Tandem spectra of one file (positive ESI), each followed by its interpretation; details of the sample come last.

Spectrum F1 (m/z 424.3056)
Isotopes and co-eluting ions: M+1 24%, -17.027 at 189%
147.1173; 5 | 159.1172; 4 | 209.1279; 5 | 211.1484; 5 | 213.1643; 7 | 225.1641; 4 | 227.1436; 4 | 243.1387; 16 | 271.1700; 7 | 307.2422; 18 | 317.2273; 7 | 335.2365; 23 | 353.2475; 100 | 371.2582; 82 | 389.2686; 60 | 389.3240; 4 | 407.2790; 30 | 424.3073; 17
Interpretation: [M+NH4]+ of C24H38O5; probably 3-alpha-7-beta-12-keto, CC(CCC(=O)O)C1CCC2C3C(O)CC4CC(O)CCC4(C)C3CC(=O)C12C or a near isomer. Observed at 857 s. CE 30.
Structure candidates for C24H38O5 [M+NH4]+, most likely first: 3-alpha-7-beta-12-keto, CC(CCC(=O)O)C1CCC2C3C(O)CC4CC(O)CCC4(C)C3CC(=O)C12C (44%) | CC(CCC(=O)O)C1CCC2C3C(=O)C(O)C4CC(O)CCC4(C)C3CCC12C (5%) | 3alpha,12beta-Dihydroxy-11-oxo-5beta-cholan-24-oic Acid, CC(CCC(=O)O)C1CCC2C3CCC4CC(O)CCC4(C)C3C(=O)C(O)C12C (4%) | CC(CCC(=O)O)C1CCC2C3OC(=O)CC4CC(O)CCC4(C)C3CCC12C (3%) | CC(CCC(=O)O)C1CC(=O)C2C3CCC4CC(O)CCC4(C)C3CC(O)C12C (3%) | not listed (41%)
Peaks: 424.3073 = precursor | 407.2790 = C24H39O5+ (loss of NH3) | 389.2686 = C24H37O4+ (loss of H2O + NH3) | 371.2582 = C24H35O3+ (loss of 2 H2O + NH3) | 353.2475 = C24H33O2+ (loss of H9NO3) | 335.2365 = C24H31O+ (loss of H11NO4) | 307.2422 = C23H31+ | 225.1641 = C17H21+ | 213.1643 = C16H21+ | 211.1484 = C16H19+ | 147.1173 = C11H15+

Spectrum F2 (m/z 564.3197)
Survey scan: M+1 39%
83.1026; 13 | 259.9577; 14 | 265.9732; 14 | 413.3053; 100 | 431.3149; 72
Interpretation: Composition C27H50NO9S+; not identified further. A better scan would help confirm this. Observed at 850 s. CE 30.

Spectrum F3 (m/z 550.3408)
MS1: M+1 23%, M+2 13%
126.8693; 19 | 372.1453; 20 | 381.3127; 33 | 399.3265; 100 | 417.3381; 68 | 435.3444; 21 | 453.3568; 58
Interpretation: Ion C27H52NO8S+, likely [M+NH4]+ of C27H48O8S; structure open. Observed at 852 s. CE 30.

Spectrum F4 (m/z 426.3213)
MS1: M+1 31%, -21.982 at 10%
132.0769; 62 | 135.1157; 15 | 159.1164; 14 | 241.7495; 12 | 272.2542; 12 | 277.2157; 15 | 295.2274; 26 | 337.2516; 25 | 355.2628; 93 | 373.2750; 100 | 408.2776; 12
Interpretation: [M+NH4]+ of C24H40O5; a weak lead is cholic acid, CC(CCC(=O)O)C1CCC2C3C(O)CC4CC(O)CCC4(C)C3CC(O)C12C or something close to it. Class: Steroids and steroid derivatives. Observed at 846 s. CE 30.
Structure candidates for C24H40O5 [M+NH4]+, most likely first: cholic acid, CC(CCC(=O)O)C1CCC2C3C(O)CC4CC(O)CCC4(C)C3CC(O)C12C (33%) | 1,3,12-Trihydroxycholan-24-oic acid, CC(CCC(=O)O)C1CCC2C3CCC4CC(O)CC(O)C4(C)C3CC(O)C12C (13%) | 3alpha,11beta,12beta-Trihydroxy-5beta-cholan-24-oic Acid, CC(CCC(=O)O)C1CCC2C3CCC4CC(O)CCC4(C)C3C(O)C(O)C12C (8%) | avicholic acid, CC(CCC(=O)O)C1C(O)CC2C3C(O)CC4CC(O)CCC4(C)C3CCC21C (7%) | 3a,4b,12a-Trihydroxy-5b-cholanoic acid, CC(CCC(=O)O)C1CCC2C3CCC4C(O)C(O)CCC4(C)C3CC(O)C12C (6%) | not listed (33%)
Peaks: 373.2750 = C24H37O3+ (loss of 2 H2O + NH3) | 355.2628 = C24H35O2+ (loss of H9NO3) | 295.2274 = C18H31O3+ | 277.2157 = C18H29O2+ | 159.1164 = C12H15+

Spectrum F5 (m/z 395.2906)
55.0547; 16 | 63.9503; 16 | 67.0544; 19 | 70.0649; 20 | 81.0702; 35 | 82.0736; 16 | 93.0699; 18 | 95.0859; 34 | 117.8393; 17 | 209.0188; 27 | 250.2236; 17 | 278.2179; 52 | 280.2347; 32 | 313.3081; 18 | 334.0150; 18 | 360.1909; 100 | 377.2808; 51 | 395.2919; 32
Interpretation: Ion formula probably C22H39N2O4+. The spectrum may be mixed. Observed at 850 s. CE 30.

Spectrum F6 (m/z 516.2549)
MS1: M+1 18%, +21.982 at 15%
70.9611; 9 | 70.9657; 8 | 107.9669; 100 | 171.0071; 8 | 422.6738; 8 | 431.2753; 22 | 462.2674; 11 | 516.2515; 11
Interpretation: Tentative formulas, best first: C30H37F3NOS+ (score 0.12, explains 60%). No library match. Observed at 846 s. CE 30.

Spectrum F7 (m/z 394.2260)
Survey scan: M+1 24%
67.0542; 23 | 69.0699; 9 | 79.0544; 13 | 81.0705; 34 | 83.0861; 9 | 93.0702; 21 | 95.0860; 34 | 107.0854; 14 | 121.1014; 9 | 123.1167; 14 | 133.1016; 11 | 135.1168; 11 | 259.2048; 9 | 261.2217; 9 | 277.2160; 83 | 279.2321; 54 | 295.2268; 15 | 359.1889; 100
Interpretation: Ion C18H36NO6S+, likely [M+NH4]+ of C18H32O6S; structure open. Observed at 847 s. CE 30.
Peaks: 359.1889 = C18H31O5S+ (loss of H2O + NH3) | 295.2268 = C18H31O3+ (loss of H5NO3S) | 135.1168 = C10H15+ | 133.1016 = C10H13+ | 123.1167 = C9H15+ | 121.1014 = C9H13+ | 107.0854 = C8H11+ | 95.0860 = C7H11+ | 93.0702 = C7H9+ | 83.0861 = C6H11+ | 81.0705 = C6H9+ | 79.0544 = C6H7+ | 69.0699 = C5H9+ | 67.0542 = C5H7+

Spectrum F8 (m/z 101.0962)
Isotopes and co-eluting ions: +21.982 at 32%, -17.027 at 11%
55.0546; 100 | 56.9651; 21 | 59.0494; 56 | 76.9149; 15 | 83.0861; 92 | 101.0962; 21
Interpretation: Ion C6H13O+, likely [M+H]+ of C6H12O; structure open. Observed at 860 s. CE 30.
Peaks: 101.0962 = precursor | 83.0861 = C6H11+ (loss of H2O) | 59.0494 = C3H7O+ (loss of C3H6) | 55.0546 = C4H7+ (loss of C2H6O)

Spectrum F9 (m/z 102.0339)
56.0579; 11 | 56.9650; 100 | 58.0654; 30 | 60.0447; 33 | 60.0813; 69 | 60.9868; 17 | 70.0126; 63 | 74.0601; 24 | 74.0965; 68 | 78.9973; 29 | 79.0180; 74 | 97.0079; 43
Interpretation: No confident formula. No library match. The spectrum may be mixed. Observed at 851 s. CE 30.

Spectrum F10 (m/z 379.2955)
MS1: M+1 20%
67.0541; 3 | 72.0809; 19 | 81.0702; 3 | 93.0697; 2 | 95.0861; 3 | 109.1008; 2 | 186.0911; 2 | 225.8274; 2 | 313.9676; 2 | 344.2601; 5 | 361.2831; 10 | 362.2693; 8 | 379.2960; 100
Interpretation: Ion C22H39N2O3+, likely [M+H]+ of C22H38N2O3; structure open. Observed at 846 s. CE 30.
Peaks: 379.2960 = precursor | 362.2693 = C22H36NO3+ (loss of NH3) | 186.0911 = C12H12NO+ | 109.1008 = C8H13+ | 95.0861 = C7H11+ | 93.0697 = C7H9+ | 81.0702 = C6H9+ | 72.0809 = C4H10N+ | 67.0541 = C5H7+

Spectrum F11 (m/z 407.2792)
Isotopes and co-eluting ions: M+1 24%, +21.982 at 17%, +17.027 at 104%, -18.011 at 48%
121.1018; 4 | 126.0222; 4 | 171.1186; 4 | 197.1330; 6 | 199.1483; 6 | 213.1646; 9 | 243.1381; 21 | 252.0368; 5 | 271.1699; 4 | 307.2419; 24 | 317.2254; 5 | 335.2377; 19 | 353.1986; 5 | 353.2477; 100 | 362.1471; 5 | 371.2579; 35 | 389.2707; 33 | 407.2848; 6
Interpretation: Likely 3-alpha-7-beta-12-keto, CC(CCC(=O)O)C1CCC2C3C(O)CC4CC(O)CCC4(C)C3CC(=O)C12C (C24H38O5, [M+H]+). Class: Steroids and steroid derivatives. Observed at 859 s. CE 30.
Structure candidates for C24H38O5 [M+H]+, most likely first: 3-alpha-7-beta-12-keto, CC(CCC(=O)O)C1CCC2C3C(O)CC4CC(O)CCC4(C)C3CC(=O)C12C (72%) | not listed (28%)
Peaks: 371.2579 = C24H35O3+ (loss of 2 H2O) | 353.2477 = C24H33O2+ (loss of 3 H2O) | 335.2377 = C24H31O+ (loss of H8O4) | 307.2419 = C23H31+ | 213.1646 = C16H21+ | 199.1483 = C15H19+ | 197.1330 = C15H17+

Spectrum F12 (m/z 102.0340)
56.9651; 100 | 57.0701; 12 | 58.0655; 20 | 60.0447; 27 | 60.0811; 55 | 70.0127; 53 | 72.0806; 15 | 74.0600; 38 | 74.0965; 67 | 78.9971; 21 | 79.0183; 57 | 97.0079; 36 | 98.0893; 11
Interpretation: No confident formula. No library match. The spectrum may be mixed. Observed at 847 s. CE 30.

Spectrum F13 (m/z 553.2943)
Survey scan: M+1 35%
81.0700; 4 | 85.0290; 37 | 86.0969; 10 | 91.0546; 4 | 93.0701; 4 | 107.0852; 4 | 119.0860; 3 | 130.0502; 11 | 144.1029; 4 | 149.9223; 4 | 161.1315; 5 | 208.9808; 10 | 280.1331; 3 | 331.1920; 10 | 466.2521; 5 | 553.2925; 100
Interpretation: By mass alone: 130.0502 C5H8NO3+, 119.0860 C9H11+, 107.0852 C8H11+, 93.0701 C7H9+, 91.0546 C7H7+, 86.0969 C5H12N+, 85.0290 C4H5O2+, 81.0700 C6H9+. Often a marker: 86.0969 (leucine or isoleucine immonium); isomers are possible. No confident formula. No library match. Observed at 855 s. CE 30.

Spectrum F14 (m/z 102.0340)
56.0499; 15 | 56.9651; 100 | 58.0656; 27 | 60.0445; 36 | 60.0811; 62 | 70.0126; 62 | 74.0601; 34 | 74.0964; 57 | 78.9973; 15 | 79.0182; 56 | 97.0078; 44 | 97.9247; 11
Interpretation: No confident formula. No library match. The spectrum may be mixed. Observed at 857 s. CE 30.

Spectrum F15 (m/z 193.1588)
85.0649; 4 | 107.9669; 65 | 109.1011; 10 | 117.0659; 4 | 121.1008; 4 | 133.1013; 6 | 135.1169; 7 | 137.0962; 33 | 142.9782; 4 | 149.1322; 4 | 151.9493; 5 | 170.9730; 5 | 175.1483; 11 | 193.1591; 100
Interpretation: Composition C13H21O+; not identified further. A better scan would help confirm this. The spectrum may be mixed. Observed at 851 s. CE 30.

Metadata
MS platform: Thermo Q Exactive Orbitrap
Study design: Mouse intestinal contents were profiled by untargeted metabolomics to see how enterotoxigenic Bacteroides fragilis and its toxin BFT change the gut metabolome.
Run type: pooled QC
Sample: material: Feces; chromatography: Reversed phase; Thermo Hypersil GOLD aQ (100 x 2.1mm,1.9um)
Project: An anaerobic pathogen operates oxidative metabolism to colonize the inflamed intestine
